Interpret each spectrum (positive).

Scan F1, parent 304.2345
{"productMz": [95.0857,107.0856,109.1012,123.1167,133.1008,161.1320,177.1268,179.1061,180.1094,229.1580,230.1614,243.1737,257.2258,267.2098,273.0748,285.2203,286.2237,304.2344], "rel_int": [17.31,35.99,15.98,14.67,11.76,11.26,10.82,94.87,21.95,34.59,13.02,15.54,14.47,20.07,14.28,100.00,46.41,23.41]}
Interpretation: Small ions: 123.1167 C9H15+, 109.1012 C8H13+, 107.0856 C8H11+, 95.0857 C7H11+. No confident formula. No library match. tR 51.8 min.

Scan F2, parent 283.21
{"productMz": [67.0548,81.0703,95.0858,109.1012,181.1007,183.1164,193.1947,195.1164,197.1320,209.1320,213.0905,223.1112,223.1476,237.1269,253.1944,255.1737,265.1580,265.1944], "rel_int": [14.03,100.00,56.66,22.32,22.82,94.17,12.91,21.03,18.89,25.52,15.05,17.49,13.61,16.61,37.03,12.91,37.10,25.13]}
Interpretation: Small ions: 109.1012 C8H13+, 95.0858 C7H11+. No confident formula. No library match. tR 51.8 min.

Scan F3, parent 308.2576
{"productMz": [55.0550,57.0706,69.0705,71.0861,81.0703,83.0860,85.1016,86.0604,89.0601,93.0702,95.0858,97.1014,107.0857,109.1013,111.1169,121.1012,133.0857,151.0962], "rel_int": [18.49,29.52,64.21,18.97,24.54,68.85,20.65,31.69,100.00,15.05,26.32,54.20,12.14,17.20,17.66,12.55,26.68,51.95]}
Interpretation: Small ions: 111.1169 C8H15+, 109.1013 C8H13+, 107.0857 C8H11+, 97.1014 C7H13+, 95.0858 C7H11+, 93.0702 C7H9+, 89.0601 C4H9O2+. No confident formula. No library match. tR 51.8 min.

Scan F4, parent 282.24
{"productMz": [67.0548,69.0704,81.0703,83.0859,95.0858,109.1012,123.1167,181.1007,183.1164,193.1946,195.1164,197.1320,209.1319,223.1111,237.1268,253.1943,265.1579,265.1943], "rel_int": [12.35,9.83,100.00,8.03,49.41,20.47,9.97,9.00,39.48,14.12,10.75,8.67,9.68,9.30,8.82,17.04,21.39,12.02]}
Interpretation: No confident formula. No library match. tR 51.8 min.

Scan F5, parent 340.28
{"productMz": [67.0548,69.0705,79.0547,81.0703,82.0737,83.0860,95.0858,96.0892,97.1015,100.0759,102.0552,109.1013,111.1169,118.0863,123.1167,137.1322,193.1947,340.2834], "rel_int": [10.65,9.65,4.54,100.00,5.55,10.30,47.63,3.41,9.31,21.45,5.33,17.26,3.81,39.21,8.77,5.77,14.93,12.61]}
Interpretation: Small ions: 137.1322 C10H17+, 123.1167 C9H15+, 118.0863 C5H12NO2+, 109.1013 C8H13+, 102.0552 C4H8NO2+, 100.0759 C5H10NO+, 97.1015 C7H13+, 95.0858 C7H11+. No confident formula. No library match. tR 51.8 min.

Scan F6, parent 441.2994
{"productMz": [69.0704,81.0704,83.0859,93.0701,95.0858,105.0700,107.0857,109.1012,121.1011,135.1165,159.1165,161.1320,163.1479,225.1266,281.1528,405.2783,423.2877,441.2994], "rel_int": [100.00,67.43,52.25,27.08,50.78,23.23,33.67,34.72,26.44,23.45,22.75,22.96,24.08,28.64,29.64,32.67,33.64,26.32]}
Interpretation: Small ions: 163.1479 C12H19+, 161.1320 C12H17+, 159.1165 C12H15+, 135.1165 C10H15+, 109.1012 C8H13+, 107.0857 C8H11+, 105.0700 C8H9+, 95.0858 C7H11+, 93.0701 C7H9+. No confident formula. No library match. tR 51.8 min.

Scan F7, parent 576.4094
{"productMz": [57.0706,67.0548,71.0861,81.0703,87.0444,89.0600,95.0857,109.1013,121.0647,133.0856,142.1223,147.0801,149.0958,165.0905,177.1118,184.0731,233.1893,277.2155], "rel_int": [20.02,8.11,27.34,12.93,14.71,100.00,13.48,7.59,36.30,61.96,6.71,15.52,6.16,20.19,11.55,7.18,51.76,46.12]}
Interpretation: Small ions: 149.0958 C10H13O+, 142.1223 C8H16NO+, 133.0856 C6H13O3+, 121.0647 C8H9O+, 109.1013 C8H13+, 95.0857 C7H11+, 89.0600 C4H9O2+, 87.0444 C4H7O2+. No confident formula. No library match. tR 51.8 min.

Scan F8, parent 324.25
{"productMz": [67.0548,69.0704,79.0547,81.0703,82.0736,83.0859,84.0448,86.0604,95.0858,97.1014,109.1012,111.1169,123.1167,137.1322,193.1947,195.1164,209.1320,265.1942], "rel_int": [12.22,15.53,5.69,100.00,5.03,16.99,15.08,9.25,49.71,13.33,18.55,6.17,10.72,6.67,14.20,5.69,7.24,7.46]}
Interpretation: Small ions: 123.1167 C9H15+, 111.1169 C8H15+, 109.1012 C8H13+, 97.1014 C7H13+, 95.0858 C7H11+. No confident formula. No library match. tR 51.8 min.

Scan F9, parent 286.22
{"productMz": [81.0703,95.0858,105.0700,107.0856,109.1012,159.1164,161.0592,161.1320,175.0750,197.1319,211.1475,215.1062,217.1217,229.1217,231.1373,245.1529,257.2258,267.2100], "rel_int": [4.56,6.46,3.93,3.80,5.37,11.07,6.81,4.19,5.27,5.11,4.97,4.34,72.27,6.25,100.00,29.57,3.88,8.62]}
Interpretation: Small ions: 109.1012 C8H13+, 95.0858 C7H11+. No confident formula. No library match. tR 51.8 min.

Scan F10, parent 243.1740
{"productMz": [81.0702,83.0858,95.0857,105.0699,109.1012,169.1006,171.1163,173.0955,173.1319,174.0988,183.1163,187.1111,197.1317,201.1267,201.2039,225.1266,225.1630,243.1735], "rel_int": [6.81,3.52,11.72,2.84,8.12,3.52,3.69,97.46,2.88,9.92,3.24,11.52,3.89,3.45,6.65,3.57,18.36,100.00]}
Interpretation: Small ions: 173.0955 C12H13O+, 109.1012 C8H13+, 95.0857 C7H11+, 81.0702 C6H9+. No confident formula. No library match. tR 51.8 min.

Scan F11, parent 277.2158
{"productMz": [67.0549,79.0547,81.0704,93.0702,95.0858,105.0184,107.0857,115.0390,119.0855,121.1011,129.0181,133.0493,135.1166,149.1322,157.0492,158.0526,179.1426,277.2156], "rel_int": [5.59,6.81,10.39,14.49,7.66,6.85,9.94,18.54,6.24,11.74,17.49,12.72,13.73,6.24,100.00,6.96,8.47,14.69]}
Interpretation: Small ions: 149.1322 C11H17+, 135.1166 C10H15+, 119.0855 C9H11+, 107.0857 C8H11+, 95.0858 C7H11+, 93.0702 C7H9+. No confident formula. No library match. tR 51.8 min.

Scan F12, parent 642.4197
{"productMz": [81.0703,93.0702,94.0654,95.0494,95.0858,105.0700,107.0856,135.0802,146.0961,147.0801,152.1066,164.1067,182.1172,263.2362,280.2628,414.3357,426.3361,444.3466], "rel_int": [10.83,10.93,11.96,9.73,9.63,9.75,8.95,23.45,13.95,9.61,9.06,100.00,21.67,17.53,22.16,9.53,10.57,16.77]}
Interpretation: Small ions: 164.1067 C10H14NO+, 152.1066 C9H14NO+, 146.0961 C10H12N+, 135.0802 C9H11O+, 107.0856 C8H11+, 105.0700 C8H9+, 95.0858 C7H11+, 95.0494 C6H7O+, 94.0654 C6H8N+, 93.0702 C7H9+. No confident formula. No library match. tR 51.9 min.

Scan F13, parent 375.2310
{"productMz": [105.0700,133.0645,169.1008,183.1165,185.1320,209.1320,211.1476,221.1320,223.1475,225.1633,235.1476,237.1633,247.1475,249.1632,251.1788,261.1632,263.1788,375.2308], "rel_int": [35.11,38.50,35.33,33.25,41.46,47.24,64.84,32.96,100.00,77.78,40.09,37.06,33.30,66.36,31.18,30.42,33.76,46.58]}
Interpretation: Likely calcium adduct ion: CaC17H37NO5+. Estimated probability 0.59. tR 51.9 min.

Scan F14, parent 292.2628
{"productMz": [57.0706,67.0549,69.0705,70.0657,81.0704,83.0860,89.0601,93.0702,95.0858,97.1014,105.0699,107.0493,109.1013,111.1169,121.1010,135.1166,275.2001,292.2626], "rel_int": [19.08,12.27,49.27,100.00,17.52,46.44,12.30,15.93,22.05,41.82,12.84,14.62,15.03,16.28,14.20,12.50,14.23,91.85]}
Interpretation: Small ions: 135.1166 C10H15+, 111.1169 C8H15+, 109.1013 C8H13+, 107.0493 C7H7O+, 105.0699 C8H9+, 97.1014 C7H13+, 95.0858 C7H11+, 93.0702 C7H9+, 89.0601 C4H9O2+. No confident formula. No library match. tR 51.9 min.

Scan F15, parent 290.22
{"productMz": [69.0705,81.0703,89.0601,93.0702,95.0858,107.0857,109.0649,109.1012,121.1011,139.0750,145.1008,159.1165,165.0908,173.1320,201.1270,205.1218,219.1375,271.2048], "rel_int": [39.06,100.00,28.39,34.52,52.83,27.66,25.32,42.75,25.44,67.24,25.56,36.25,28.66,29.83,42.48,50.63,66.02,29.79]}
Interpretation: Small ions: 109.1012 C8H13+, 109.0649 C7H9O+, 107.0857 C8H11+, 95.0858 C7H11+, 93.0702 C7H9+, 89.0601 C4H9O2+. No confident formula. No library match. tR 51.9 min.

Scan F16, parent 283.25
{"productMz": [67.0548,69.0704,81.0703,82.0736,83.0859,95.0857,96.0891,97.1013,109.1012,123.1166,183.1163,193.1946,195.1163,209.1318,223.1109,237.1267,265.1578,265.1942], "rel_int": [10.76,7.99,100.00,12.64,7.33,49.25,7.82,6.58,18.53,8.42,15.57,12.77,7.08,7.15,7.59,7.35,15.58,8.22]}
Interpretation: Small ions: 83.0859 C6H11+. No confident formula. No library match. tR 51.9 min.

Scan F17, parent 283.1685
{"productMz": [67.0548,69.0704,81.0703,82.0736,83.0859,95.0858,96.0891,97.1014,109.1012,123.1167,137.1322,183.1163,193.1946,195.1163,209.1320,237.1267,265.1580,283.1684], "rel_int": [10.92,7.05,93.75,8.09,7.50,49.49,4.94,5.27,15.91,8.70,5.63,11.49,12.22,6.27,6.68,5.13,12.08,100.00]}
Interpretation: Small ions: 137.1322 C10H17+, 123.1167 C9H15+, 109.1012 C8H13+, 97.1014 C7H13+, 95.0858 C7H11+. No confident formula. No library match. tR 51.9 min.

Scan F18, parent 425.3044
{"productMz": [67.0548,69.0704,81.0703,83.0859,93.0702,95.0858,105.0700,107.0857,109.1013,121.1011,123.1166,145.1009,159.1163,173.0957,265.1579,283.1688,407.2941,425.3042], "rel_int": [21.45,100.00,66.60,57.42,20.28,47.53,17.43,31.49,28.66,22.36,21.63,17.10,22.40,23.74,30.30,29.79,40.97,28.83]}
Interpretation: Small ions: 159.1163 C12H15+, 145.1009 C11H13+, 123.1166 C9H15+, 109.1013 C8H13+, 107.0857 C8H11+, 105.0700 C8H9+, 95.0858 C7H11+. No confident formula. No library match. tR 51.9 min.

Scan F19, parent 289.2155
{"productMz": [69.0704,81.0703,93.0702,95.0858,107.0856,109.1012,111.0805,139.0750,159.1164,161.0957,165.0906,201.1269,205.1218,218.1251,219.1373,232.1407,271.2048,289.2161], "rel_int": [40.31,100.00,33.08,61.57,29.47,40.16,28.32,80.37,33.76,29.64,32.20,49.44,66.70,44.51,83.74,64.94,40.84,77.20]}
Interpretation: Small ions: 159.1164 C12H15+, 111.0805 C7H11O+, 109.1012 C8H13+, 107.0856 C8H11+, 95.0858 C7H11+, 93.0702 C7H9+. No confident formula. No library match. tR 51.9 min.

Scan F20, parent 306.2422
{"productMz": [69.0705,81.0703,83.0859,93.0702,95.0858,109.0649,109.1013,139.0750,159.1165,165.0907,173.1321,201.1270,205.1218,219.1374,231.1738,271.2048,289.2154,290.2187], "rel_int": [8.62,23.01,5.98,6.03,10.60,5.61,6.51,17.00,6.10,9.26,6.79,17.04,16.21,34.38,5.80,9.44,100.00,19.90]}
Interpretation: Small ions: 173.1321 C13H17+, 159.1165 C12H15+, 109.1013 C8H13+, 109.0649 C7H9O+, 95.0858 C7H11+, 93.0702 C7H9+. No confident formula. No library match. tR 51.9 min.

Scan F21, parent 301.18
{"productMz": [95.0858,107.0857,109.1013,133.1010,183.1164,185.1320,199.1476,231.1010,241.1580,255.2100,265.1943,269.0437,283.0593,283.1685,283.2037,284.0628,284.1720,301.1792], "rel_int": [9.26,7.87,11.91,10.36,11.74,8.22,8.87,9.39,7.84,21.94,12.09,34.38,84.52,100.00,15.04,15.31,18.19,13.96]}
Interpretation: Small ions: 133.1010 C10H13+, 109.1013 C8H13+, 107.0857 C8H11+, 95.0858 C7H11+. No confident formula. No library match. tR 51.9 min.

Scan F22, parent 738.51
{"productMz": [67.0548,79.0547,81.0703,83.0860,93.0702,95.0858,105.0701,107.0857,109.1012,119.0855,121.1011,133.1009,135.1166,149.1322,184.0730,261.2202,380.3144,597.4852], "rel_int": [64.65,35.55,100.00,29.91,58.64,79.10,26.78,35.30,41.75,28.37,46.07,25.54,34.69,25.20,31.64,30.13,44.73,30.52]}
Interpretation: Small ions: 149.1322 C11H17+, 135.1166 C10H15+, 133.1009 C10H13+, 119.0855 C9H11+, 109.1012 C8H13+, 107.0857 C8H11+, 105.0701 C8H9+, 95.0858 C7H11+, 93.0702 C7H9+. No confident formula. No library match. tR 51.9 min.

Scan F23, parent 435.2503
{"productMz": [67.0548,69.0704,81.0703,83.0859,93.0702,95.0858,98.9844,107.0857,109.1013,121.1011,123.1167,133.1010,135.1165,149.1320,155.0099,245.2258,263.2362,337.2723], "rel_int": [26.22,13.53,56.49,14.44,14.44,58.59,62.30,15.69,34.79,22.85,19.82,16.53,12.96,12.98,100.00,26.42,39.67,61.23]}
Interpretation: Small ions: 149.1320 C11H17+, 135.1165 C10H15+, 133.1010 C10H13+, 123.1167 C9H15+, 109.1013 C8H13+, 107.0857 C8H11+, 95.0858 C7H11+, 93.0702 C7H9+. No confident formula. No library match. tR 51.9 min.

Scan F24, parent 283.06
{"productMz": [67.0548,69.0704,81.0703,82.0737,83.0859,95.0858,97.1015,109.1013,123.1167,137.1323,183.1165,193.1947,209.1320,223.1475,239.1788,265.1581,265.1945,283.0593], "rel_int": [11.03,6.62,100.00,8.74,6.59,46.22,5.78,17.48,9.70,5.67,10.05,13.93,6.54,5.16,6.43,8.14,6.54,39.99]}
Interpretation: Small ions: 97.1015 C7H13+, 95.0858 C7H11+. No confident formula. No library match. tR 51.9 min.

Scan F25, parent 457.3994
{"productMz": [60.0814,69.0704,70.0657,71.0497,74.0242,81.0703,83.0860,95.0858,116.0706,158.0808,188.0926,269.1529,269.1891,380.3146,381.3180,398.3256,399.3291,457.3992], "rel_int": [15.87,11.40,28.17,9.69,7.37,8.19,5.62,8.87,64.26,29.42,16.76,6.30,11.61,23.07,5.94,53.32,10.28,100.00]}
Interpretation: Small ions: 158.0808 C7H12NO3+, 116.0706 C5H10NO2+, 95.0858 C7H11+. No confident formula. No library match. tR 51.9 min.

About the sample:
Source: Aspergillus wentii
MS platform: Q Exactive
Dataset: FAC-MS A terreus
Keywords: FAC-MS
